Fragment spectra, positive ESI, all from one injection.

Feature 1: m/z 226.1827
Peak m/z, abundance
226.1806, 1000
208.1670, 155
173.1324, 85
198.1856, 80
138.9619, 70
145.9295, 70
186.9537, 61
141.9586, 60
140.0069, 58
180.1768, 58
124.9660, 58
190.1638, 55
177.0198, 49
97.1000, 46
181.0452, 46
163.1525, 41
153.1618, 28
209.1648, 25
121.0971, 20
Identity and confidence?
Neutral losses: CH2O2 to 180.1768. Composition C13H24NO2+; not identified further. A better scan would help confirm this. tR 4.1 min.

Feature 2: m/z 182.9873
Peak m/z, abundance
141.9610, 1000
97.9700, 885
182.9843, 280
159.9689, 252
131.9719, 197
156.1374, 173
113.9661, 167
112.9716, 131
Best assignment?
Reads as inorganic or metal-containing ion. tR 4.0 min.

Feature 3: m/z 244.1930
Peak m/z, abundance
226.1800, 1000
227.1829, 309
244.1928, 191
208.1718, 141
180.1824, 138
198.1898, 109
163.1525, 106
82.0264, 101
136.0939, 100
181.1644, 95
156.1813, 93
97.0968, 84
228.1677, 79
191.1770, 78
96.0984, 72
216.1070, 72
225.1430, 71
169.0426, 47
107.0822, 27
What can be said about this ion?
Neutral losses: 2 H2O to 208.1718. Tentatively N-Undecanoylglycine, CCCCCCCCCCC(=O)NCC(=O)O or a related isomer (C13H25NO3, [M+H]+). A better scan would help confirm this. tR 4.1 min.
Structure candidates for C13H25NO3 [M+H]+, most likely first: 66% N-Undecanoylglycine, CCCCCCCCCCC(=O)NCC(=O)O; 34% none of these

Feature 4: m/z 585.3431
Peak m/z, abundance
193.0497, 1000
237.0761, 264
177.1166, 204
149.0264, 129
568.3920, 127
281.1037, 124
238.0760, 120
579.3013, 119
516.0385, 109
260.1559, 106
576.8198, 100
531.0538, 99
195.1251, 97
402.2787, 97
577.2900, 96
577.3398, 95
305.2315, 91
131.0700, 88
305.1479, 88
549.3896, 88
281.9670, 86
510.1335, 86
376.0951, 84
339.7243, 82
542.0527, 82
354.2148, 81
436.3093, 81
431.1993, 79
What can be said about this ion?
Tentative composition C27H53O13+. A better scan would help confirm this. tR 4.0 min.
Structure candidates for C27H52O13 [M+H]+, most likely first: 30% C#CCOCCOCCOCCOCCOCCOCCOCCOCCOCCOCCOCCOCCO; 70% none of these

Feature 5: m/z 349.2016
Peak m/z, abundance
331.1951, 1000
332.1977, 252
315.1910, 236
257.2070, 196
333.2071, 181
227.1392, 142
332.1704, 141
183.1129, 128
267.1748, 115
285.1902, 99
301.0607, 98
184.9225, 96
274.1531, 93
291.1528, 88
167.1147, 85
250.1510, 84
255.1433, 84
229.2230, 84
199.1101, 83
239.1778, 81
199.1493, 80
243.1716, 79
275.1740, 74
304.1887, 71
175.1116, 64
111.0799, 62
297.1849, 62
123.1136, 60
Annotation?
Composition C20H29O5+; not identified further. A better scan would help confirm this. tR 4.0 min.

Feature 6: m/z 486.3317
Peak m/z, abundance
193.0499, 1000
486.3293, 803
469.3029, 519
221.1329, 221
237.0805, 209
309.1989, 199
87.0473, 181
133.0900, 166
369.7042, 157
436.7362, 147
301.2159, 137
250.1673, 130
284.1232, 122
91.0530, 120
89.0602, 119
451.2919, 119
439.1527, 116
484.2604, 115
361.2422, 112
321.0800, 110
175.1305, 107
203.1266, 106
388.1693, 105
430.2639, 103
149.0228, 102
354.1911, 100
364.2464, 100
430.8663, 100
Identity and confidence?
Neutral losses: NH3 to 469.3029, H2O + NH3 to 451.2919. Low-mass fragments fit 89.0602 C4H9O2+. Formula: undetermined. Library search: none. tR 3.9 min.

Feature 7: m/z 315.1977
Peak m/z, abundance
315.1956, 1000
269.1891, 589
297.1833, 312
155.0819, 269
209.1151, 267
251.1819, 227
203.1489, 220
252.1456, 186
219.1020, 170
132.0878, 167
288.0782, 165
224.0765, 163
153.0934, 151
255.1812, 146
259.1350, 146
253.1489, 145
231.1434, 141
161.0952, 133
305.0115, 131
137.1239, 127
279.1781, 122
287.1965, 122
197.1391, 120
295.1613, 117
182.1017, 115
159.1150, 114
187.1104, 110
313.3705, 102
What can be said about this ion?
Neutral losses: 2 H2O to 279.1781, C4H8 to 259.1350, CH2O2 + H2O to 251.1819. Tentative composition C20H27O3+. tR 4.2 min.

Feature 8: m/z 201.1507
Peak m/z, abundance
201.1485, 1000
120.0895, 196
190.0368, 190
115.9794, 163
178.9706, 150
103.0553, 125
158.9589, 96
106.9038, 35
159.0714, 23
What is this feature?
Composition C11H21O3+; not identified further. A better scan would help confirm this. tR 4.3 min.

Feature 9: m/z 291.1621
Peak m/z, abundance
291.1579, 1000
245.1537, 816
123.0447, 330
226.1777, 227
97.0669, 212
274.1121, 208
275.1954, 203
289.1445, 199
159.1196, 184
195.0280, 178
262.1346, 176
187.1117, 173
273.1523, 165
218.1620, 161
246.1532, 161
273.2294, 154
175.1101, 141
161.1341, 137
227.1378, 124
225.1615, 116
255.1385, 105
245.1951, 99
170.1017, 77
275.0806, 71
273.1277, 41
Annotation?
Neutral losses: H2O to 273.1523, 2 H2O to 255.1385, C5H8O4 to 159.1196. Tentative composition C17H23O4+. A better scan would help confirm this. tR 4.1 min.

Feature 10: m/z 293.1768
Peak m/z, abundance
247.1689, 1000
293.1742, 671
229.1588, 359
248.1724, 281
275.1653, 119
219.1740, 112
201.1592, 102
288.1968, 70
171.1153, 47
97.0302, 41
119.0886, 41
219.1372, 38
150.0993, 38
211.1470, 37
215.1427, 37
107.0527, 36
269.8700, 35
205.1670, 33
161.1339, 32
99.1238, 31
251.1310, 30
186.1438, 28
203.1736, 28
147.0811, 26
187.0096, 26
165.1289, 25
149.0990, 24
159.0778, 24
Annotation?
Neutral losses: H2O to 275.1653, CH2O2 to 247.1689, CH2O2 + H2O to 229.1588, C2H2O3 to 219.1740. Likely formula C17H24O4 ([M+H]+, ion C17H25O4+). tR 3.8 min.

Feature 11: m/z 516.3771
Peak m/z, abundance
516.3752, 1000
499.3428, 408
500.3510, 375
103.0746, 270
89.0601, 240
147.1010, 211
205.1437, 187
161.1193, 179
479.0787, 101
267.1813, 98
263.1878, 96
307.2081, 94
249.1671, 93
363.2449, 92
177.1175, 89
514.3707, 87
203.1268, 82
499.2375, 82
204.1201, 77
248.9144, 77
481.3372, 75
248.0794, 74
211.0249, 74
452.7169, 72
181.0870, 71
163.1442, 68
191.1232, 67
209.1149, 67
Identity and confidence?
Neutral losses: H2O + NH3 to 481.3372. Low-mass fragments fit 89.0601 C4H9O2+. Formula: undetermined. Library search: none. tR 3.9 min.

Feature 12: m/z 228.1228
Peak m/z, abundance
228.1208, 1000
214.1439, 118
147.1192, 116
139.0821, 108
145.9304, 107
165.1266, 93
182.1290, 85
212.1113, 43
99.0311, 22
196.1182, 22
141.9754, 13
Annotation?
Tentative composition C9H19NNaO4+. Another ion of the same compound would help confirm this. tR 4.1 min.

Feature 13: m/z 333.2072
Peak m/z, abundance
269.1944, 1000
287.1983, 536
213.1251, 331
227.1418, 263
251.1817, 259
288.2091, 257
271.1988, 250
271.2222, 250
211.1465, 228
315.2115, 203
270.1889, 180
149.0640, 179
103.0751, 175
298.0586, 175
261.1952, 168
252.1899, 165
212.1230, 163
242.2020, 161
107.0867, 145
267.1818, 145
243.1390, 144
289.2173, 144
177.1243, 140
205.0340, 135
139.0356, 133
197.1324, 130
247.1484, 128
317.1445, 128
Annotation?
Neutral losses: CO2 to 289.2173. Low-mass fragments fit 107.0867 C8H11+. Formula: undetermined. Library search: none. tR 4.2 min.

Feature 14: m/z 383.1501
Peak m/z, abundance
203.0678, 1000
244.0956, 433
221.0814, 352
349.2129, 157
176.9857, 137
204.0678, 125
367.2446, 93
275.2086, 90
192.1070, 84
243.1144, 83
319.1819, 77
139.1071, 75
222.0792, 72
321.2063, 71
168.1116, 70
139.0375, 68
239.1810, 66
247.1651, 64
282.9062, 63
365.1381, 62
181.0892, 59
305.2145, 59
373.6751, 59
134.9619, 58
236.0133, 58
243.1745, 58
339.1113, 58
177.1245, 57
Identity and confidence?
Tentative composition C20H24NaO6+. Another ion of the same compound would help confirm this. tR 4.2 min.

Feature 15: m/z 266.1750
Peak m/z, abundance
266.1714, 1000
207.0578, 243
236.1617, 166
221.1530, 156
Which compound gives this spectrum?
Neutral losses: CH3NO to 221.1530. Tentative composition C15H24NO3+. tR 4.1 min.

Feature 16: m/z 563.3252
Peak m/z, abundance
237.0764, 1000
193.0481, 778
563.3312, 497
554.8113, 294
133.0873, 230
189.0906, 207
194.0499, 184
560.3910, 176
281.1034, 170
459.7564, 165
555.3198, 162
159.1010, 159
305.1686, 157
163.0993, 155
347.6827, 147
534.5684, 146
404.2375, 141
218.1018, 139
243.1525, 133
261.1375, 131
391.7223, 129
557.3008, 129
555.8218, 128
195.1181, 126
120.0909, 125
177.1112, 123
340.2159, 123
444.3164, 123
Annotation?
Tentative composition C24H51O14+. A better scan would help confirm this. tR 4.0 min.

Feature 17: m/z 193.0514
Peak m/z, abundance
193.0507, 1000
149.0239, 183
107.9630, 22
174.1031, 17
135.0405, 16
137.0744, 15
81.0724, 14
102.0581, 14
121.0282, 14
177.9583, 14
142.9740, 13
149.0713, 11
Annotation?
Likely formula C10H8O4 ([M+H]+, ion C10H9O4+). A better scan would help confirm this. tR 4.1 min.
Structure candidates for C10H8O4 [M+H]+, most likely first: 7% 2,6-bis(ethenoxy)cyclohexa-2,5-diene-1,4-dione, C=COC1=CC(=O)C=C(OC=C)C1=O; 3% 2-ethenoxycarbonylbenzoic acid, C=COC(=O)c1ccccc1C(=O)O; 90% none of these

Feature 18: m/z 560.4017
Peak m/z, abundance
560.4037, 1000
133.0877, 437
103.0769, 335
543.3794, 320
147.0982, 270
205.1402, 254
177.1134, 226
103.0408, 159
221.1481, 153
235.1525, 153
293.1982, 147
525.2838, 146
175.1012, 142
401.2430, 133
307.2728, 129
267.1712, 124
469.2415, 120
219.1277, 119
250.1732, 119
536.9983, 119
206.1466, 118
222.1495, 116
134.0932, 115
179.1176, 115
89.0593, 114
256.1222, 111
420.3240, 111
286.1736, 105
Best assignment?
Neutral losses: NH3 to 543.3794. Low-mass fragments fit 103.0769 C5H11O2+, 89.0593 C4H9O2+. Formula: undetermined. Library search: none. tR 3.9 min.

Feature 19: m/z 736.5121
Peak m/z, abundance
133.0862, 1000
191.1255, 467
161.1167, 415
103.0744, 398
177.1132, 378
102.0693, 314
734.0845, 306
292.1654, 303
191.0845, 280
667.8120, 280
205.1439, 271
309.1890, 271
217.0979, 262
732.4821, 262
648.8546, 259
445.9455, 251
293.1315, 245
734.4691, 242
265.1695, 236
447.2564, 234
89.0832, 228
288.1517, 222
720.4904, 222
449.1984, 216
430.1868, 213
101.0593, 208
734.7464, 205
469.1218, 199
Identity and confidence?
Formula candidates: C38H75NO10P+ (score 0.22, explains 73%). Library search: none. tR 4.1 min.

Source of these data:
Source: Homo sapiens
Instrument: maXis
Preparation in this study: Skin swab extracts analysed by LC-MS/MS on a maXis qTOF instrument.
This injection: material: skin swab extract
Study: skin swabs
Repository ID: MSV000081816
